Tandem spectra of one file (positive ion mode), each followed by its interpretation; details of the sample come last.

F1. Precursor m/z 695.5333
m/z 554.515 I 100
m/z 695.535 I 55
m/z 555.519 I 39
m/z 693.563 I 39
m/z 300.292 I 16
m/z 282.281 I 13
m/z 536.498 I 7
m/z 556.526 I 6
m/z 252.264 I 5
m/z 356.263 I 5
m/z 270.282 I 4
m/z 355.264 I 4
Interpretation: Reads as inorganic or metal-containing ion. Confidence 0.80. Observed at 11.3 min.

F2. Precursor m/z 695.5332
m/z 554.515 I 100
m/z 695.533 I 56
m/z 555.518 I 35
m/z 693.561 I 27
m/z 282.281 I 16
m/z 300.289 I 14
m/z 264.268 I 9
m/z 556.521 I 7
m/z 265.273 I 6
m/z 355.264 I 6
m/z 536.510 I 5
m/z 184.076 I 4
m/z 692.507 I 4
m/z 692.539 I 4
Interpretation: Reads as inorganic or metal-containing ion. A better scan would help confirm this. Confidence 0.78. Observed at 11.3 min.

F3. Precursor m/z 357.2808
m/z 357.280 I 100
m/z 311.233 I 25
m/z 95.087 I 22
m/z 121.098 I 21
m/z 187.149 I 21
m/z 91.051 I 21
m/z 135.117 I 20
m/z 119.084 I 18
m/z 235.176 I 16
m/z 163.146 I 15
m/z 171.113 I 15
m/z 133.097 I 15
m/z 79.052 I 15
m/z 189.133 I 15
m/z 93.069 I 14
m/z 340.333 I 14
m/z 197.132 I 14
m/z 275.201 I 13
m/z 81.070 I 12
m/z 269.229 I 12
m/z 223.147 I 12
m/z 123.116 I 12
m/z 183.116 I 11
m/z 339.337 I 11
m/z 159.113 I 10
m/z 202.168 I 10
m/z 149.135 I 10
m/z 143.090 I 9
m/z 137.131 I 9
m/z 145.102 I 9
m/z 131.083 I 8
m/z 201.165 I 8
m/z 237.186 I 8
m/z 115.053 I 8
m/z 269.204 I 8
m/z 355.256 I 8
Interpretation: Best ion formula, uncertain: C24H37O2+. Observed at 11.4 min.

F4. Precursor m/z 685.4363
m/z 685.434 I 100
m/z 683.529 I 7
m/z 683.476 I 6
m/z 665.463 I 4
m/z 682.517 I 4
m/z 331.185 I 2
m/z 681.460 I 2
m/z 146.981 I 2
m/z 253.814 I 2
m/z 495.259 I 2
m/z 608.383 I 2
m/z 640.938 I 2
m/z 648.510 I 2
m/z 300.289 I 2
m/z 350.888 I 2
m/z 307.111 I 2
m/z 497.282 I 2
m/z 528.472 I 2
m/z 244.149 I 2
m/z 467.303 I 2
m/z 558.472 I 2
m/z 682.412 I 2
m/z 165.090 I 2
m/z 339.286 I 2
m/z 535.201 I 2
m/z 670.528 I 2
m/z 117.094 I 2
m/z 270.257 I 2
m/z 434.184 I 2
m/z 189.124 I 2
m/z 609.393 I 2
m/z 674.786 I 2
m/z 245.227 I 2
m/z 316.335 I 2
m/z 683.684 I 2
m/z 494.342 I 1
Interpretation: Ion formula C42H63NaO4P+; adduct and structure open. This ion alone may not settle the call. Observed at 11.4 min.

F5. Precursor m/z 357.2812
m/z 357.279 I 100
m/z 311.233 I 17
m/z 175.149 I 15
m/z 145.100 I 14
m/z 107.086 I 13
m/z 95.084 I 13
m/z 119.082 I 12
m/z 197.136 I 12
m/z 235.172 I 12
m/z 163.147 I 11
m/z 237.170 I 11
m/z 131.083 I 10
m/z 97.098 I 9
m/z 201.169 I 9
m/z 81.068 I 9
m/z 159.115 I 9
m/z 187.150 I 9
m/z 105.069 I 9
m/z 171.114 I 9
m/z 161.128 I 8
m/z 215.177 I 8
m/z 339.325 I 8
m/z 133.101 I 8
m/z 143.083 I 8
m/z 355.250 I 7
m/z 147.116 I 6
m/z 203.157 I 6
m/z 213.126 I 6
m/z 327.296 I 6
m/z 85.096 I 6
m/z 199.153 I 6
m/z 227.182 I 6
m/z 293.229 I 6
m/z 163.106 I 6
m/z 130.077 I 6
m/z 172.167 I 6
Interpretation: Best ion formula, uncertain: C24H37O2+. Observed at 11.3 min.

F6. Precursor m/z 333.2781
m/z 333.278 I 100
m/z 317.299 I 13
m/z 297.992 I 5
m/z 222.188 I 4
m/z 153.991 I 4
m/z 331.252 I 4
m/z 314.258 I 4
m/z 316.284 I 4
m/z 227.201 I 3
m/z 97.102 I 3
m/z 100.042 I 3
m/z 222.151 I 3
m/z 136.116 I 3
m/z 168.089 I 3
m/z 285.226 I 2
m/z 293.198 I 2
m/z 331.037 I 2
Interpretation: Best ion formula, uncertain: C22H37O2+. A better scan would help confirm this. Observed at 11.4 min.

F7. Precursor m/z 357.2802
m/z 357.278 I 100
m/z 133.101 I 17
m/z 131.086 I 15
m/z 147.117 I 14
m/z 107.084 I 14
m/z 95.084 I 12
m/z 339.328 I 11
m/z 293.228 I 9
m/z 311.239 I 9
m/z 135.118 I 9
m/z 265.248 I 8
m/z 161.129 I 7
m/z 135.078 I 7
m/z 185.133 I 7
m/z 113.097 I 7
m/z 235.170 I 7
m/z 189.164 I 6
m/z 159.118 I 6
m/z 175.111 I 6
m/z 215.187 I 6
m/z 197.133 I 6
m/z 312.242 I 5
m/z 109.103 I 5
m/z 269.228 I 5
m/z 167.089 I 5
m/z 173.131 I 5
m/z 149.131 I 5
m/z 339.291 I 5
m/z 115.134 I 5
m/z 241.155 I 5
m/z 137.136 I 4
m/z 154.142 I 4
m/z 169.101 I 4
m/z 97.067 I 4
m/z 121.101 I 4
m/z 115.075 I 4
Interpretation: Likely the lipid FA 22:6 ethyl ester (C24H36O2, [M+H]+). Confidence 0.73. Observed at 11.3 min.
Fragment ions: 115.075 C6H11O2+; 121.101 C9H13+; 131.086 C10H11+; 133.101 C10H13+; 135.118 C10H15+; 147.117 C11H15+; 149.131 C11H17+; 169.101 C13H13+; 173.131 C13H17+; 175.111 C12H15O+; 185.133 C14H17+; 189.164 C14H21+; 197.133 C15H17+; 235.170 C15H23O2+; 269.228 C20H29+ (C4H8O2 lost); 293.228 C22H29+ (C2H8O2 lost); 311.239 C22H31O+ (C2H6O lost); 312.242 C22H32O+•; 357.278 precursor

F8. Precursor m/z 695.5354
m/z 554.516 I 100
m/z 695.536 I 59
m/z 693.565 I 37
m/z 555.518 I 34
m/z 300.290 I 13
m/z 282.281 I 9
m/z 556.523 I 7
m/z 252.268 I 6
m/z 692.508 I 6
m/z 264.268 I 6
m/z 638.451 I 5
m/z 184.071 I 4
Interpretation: Reads as inorganic or metal-containing ion. Confidence 0.80. Observed at 11.4 min.

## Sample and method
Species: Mus musculus
Acquired on: maXis
Preparation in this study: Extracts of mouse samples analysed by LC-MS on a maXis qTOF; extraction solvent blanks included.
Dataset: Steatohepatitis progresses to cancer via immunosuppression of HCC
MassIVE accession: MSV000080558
